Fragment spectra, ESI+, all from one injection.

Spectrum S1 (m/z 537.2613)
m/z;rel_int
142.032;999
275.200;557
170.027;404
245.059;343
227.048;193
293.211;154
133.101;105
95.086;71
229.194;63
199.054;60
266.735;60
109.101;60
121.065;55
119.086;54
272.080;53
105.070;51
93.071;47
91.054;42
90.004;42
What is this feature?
By mass alone: 133.101 C10H13+, 121.065 C8H9O+, 119.086 C9H11+, 109.101 C8H13+, 105.070 C8H9+, 95.086 C7H11+. Candidate ion formulas, none certain: C27H41N2O7S+ 0.14. RT = 4.8 min

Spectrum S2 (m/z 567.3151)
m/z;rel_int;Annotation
567.315;999;C28H48NaO10+ precursor
283.151;239;C13H24NaO5+
339.178;121;C16H28NaO6+
259.097;33;C15H15O4+
307.152;29;C15H24NaO5+
251.126;26;C12H20NaO4+
477.246;20;C24H38NaO8+ (C4H10O2 lost)
163.039;19;C9H7O3+
233.116;17;C12H18NaO3+
283.181;16;
193.123;14;C12H17O2+
121.102;13;C9H13+
549.273;13;
328.781;13;
139.964;12;
127.004;11;
168.152;10;
87.110;10;
Annotation?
C28H48NaO10+; most likely C28H48O10 as [M+Na]+. No structure assigned. A better scan would help confirm this. Confidence 0.81. RT = 4.7 min

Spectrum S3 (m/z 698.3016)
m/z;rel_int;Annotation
163.075;999;C10H11O2+
327.143;682;C16H23O7+
107.086;565;C8H11+
309.133;465;C16H21O6+
135.080;430;C9H11O+
153.091;230;C9H13O2+
181.086;175;C10H13O3+
79.055;65;C6H7+
107.049;51;C7H7O+
81.070;41;C6H9+
265.143;39;
195.101;37;
283.153;33;
499.180;32;
281.138;30;
177.091;28;
149.096;26;
125.060;24;
517.192;24;
91.055;23;
97.065;22;
373.150;22;
105.071;20;
93.070;20;
What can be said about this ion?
Best ion formula, uncertain: C33H48NO15+. Confidence 0.66. RT = 4.7 min

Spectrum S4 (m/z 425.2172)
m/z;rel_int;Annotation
165.091;999;C10H13O2+
210.084;914;
209.080;583;C11H13O4+
95.086;397;C7H11+
90.977;245;
109.101;233;C8H13+
137.096;229;C9H13O+
220.934;198;
177.055;155;C10H9O3+
178.058;148;
93.070;144;C7H9+
233.154;141;C15H21O2+
196.069;135;
119.086;135;C9H11+
201.113;135;C10H17O4+
183.102;127;C10H15O3+
155.107;121;C9H15O2+
123.081;113;C8H11O+
215.143;108;C15H19O+
81.070;102;C6H9+
107.086;99;C8H11+
288.923;98;
195.065;96;C10H11O4+
147.081;94;C10H11O+
145.101;90;C11H13+
187.149;89;C14H19+
95.049;83;C6H7O+
105.070;67;C8H9+
137.060;63;C8H9O2+
173.096;63;C12H13O+
159.117;58;C12H15+
425.217;57;C22H33O8+ precursor
269.935;54;
149.096;53;C10H13O+
413.037;51;
121.101;48;C9H13+
Annotation?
Best ion formula, uncertain: C22H33O8+. This ion alone may not settle the call. Confidence 0.51. RT = 4.8 min

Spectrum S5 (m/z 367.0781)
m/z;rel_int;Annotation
367.078;999;C18H16NaO7+ precursor
339.084;569;C17H16NaO6+ (CO lost)
307.057;92;C16H12NaO5+ (C2H4O2 lost)
169.013;61;C7H5O5+
189.015;39;
135.081;34;C9H11O+
243.066;32;C14H11O4+
123.008;32;
323.089;29;C17H16NaO5+ (CO2 lost)
245.308;24;
184.888;24;
337.751;22;
What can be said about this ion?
C18H16NaO7+; most likely C18H16O7 as [M+Na]+. No structure assigned. Confidence 0.86. RT = 4.9 min

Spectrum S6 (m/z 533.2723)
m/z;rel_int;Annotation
533.272;999;C27H42NaO9+ precursor
249.110;437;C12H18NaO4+
305.136;129;C15H22NaO5+
307.153;38;C15H24NaO5+
251.125;30;C12H20NaO4+
93.071;15;
310.002;14;
127.982;14;
359.051;14;
525.332;12;
147.117;12;
173.911;12;
247.221;12;
113.092;12;
135.150;12;
117.033;12;
Best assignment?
C27H42NaO9+; most likely C27H42O9 as [M+Na]+. No structure assigned. Confidence 0.88. RT = 4.9 min

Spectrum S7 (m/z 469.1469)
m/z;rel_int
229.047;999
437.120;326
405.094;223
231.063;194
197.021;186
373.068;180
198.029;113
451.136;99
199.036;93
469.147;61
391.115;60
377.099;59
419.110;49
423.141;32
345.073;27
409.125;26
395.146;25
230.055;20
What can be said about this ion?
Candidate ion formulas, none certain: C23H26NaO9+ 0.73. The first would be C23H26O9 as [M+Na]+. Assuming C23H26NaO9+: main product ions: 451.136 C23H24NaO8+, 437.120 C22H22NaO8+, 391.115 C21H20NaO6+, 377.099 C20H18NaO6+, 231.063 C11H12NaO4+, 229.047 C11H10NaO4+, 199.036 C10H8NaO3+, 197.021 C10H6NaO3+. RT = 4.8 min

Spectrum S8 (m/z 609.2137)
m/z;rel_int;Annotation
215.016;999;C6H8NaO7+
417.188;833;C21H30NaO7+
609.221;203;C27H38NaO14+ precursor
109.102;121;C8H13+
107.086;111;C8H11+
81.070;91;C6H9+
119.086;84;C9H11+
93.070;83;C7H9+
105.070;82;C8H9+
431.202;81;
147.117;73;C11H15+
285.184;73;C17H26NaO2+
121.101;60;C9H13+
477.213;58;C25H33O9+
200.953;54;
135.116;54;C10H15+
91.947;43;
281.153;42;C19H21O2+
95.086;40;
411.670;39;
457.875;36;
408.770;34;
Which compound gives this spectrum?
C27H38NaO14+; most likely C27H38O14 as [M+Na]+. No structure assigned. This ion alone may not settle the call. Confidence 0.72. RT = 4.6 min

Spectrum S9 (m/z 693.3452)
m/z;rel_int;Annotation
693.345;999;C34H54NaO13+ precursor
469.204;126;C21H34NaO10+
465.209;100;C22H34NaO9+
81.034;24;C5H5O+
85.029;19;C4H5O2+
243.085;18;
147.117;17;C11H15+
93.070;16;C7H9+
97.029;12;C5H5O2+
251.125;12;C12H20NaO4+
247.130;12;C13H20NaO3+
95.050;12;C6H7O+
157.102;11;C12H13+
79.055;11;C6H7+
95.086;10;C7H11+
91.055;10;C7H7+
81.071;10;C6H9+
175.113;10;
491.235;10;
193.123;9;C12H17O2+
91.040;9;C3H7O3+
129.071;8;C10H9+
203.053;8;C6H12NaO6+
310.019;8;
207.138;8;C13H19O2+
223.051;8;
397.733;7;
119.086;7;C9H11+
459.793;7;
396.024;7;
171.118;7;C13H15+
127.039;7;C6H7O3+
128.129;7;
276.738;7;
167.958;6;
Which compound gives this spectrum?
Best ion formula, uncertain: C34H54NaO13+. Confidence 0.63. RT = 4.7 min

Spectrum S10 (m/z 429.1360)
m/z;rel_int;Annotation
429.136;999;C17H26NaO11+ precursor
217.047;128;C10H10NaO4+
191.070;121;C11H11O3+
249.073;54;C11H14NaO5+
397.125;43;
221.080;40;C12H13O4+
190.062;33;C11H10O3+•
159.044;32;C10H7O2+
189.055;30;C11H9O3+
365.102;28;
267.085;19;C11H16NaO6+
203.051;16;
231.062;16;C11H12NaO4+
175.039;11;C10H7O3+
273.705;9;
131.049;9;C9H7O+
194.946;8;
Which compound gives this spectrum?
Best ion formula, uncertain: C17H26NaO11+. Confidence 0.66. RT = 4.9 min.
Candidates for C17H26O11 [M+Na]+, with the chance of each: Ipolamiide, COC(=O)C1=COC(OC2OC(CO)C(O)C(O)C2O)C2C(C)(O)CCC12O: 38%; Shanzhiside methyl ester, COC(=O)C1=COC(OC2OC(CO)C(O)C(O)C2O)C2C1C(O)CC2(C)O: 3%; not listed: 59%

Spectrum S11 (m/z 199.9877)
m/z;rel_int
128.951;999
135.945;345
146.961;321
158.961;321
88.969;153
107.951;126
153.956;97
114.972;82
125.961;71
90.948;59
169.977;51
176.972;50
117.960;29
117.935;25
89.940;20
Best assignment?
Likely inorganic or metal-containing ion. Confidence 0.80. RT = 4.8 min

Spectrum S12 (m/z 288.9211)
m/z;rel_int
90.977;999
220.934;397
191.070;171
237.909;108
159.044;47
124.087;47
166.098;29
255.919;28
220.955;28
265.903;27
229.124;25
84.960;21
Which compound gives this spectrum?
Likely inorganic or metal-containing ion. Confidence 0.80. RT = 4.9 min

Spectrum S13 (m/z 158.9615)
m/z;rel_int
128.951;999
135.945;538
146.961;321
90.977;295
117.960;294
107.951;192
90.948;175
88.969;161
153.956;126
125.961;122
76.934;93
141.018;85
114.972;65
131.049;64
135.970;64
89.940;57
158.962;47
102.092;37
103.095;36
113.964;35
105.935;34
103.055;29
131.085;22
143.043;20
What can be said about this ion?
Likely inorganic or metal-containing ion. Confidence 0.80. RT = 4.9 min

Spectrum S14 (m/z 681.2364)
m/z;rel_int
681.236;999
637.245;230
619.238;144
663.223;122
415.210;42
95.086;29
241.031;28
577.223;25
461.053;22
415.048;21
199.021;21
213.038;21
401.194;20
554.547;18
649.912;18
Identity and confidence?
Best ion formula, uncertain: C30H42NaO16+. RT = 4.9 min

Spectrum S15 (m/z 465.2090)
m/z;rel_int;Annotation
465.209;999;C22H34NaO9+ precursor
429.188;975;
377.157;939;C18H26NaO7+ (C4H8O2 lost)
447.198;381;C22H32NaO8+ (H2O lost)
215.052;278;C7H12NaO6+
273.146;212;C15H22NaO3+
255.135;192;C15H20NaO2+
203.104;164;C11H16NaO2+
169.047;133;C6H10NaO4+
379.135;130;C17H24NaO8+ (C5H10O lost)
291.156;128;C15H24NaO4+
339.193;79;C20H28NaO3+
375.213;69;
205.083;65;C10H14NaO3+
107.086;62;C8H11+
135.042;48;C6H8NaO2+
287.162;48;C16H24NaO3+
323.055;45;
119.086;45;C9H11+
125.057;44;C5H10NaO2+
93.070;43;C7H9+
197.042;41;C7H10NaO5+
289.141;38;
237.125;34;
357.203;33;
359.145;30;
159.116;28;
135.117;28;
81.070;27;
131.086;26;
105.070;26;
387.084;25;
145.101;25;
153.018;24;
411.176;22;
133.101;21;
Annotation?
C22H34NaO9+; most likely C22H34O9 as [M+Na]+. No structure assigned. Confidence 0.89. RT = 4.6 min

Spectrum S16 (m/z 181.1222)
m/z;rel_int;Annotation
181.122;999;C11H17O2+ precursor
135.117;198;C10H15+ (CH2O2 lost)
163.112;171;C11H15O+ (H2O lost)
107.086;110;C8H11+ (C3H6O2 lost)
116.972;94;
121.065;82;C8H9O+ (C3H8O lost)
93.070;66;C7H9+ (C4H8O2 lost)
121.101;61;C9H13+ (C2H4O2 lost)
95.086;54;C7H11+ (C4H6O2 lost)
145.101;51;C11H13+ (2 H2O lost)
149.060;48;
139.988;40;
139.075;40;C8H11O2+ (C3H6 lost)
140.068;30;
125.060;22;C7H9O2+ (C4H8 lost)
81.070;20;C6H9+
123.081;18;C8H11O+ (C3H6O lost)
98.962;17;
111.044;15;C6H7O2+ (C5H10 lost)
91.055;14;C7H7+ (C4H10O2 lost)
153.128;13;C10H17O+ (CO lost)
119.086;11;C9H11+ (C2H6O2 lost)
79.055;11;C6H7+
109.102;10;C8H13+ (C3H4O2 lost)
167.070;10;
107.050;9;C7H7O+ (C4H10O lost)
135.081;9;C9H11O+ (C2H6O lost)
137.133;9;C10H17+ (CO2 lost)
95.049;7;
105.070;7;
97.065;6;
111.968;6;
Which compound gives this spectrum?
[M+H]+ of C11H16O2, probably Dihydroactinidiolide, CC1(C)CCCC2(C)OC(=O)C=C12. Confidence 0.88. RT = 4.7 min.
Candidates for C11H16O2 [M+H]+, with the chance of each: Dihydroactinidiolide, CC1(C)CCCC2(C)OC(=O)C=C12: 88%; not listed: 12%

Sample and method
Sample origin: Stachytarpheta cayennensis
Instrument: Q Exactive
This injection: latitude and longitude as deposited: 21.64 N, 158.05 W; extract: methanol-water (4:1); method: C18 reverse phase, positive mode, Q Exactive; material: plant
Study: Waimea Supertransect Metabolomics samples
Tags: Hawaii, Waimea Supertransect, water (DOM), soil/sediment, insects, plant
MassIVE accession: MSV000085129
